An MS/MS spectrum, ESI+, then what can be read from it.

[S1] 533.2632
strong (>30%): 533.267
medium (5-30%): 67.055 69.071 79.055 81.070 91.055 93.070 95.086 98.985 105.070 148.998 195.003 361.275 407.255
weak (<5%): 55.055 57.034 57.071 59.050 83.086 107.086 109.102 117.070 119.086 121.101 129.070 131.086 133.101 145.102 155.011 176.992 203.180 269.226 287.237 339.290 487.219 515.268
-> Ranked ion formulas (unconfirmed): C27H43NaO7P+, score 0.08. Low-mass fragments fit 145.102 C11H13+, 133.101 C10H13+, 131.086 C10H11+, 129.070 C10H9+, 121.101 C9H13+, 119.086 C9H11+, 117.070 C9H9+, 109.102 C8H13+, 107.086 C8H11+, 105.070 C8H9+, 95.086 C7H11+, 93.070 C7H9+, 91.055 C7H7+, 83.086 C6H11+, 81.070 C6H9+, 79.055 C6H7+, 69.071 C5H9+, 67.055 C5H7+, 59.050 C3H7O+, 57.071 C4H9+, 57.034 C3H5O+, 55.055 C4H7+. RT = 3.3 min

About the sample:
Organism or sample type: Mus musculus
Acquired on: Q Exactive Plus
Sample metadata: material: lung tissue; extract: methanol-water then dichloromethane-methanol; method: C8 reverse phase, positive polarity, ddMS2, Q Exactive Plus; latitude and longitude as deposited: 35.19 N, 97.44 W; health: influenza; treatment: influenza A virus infection
Project: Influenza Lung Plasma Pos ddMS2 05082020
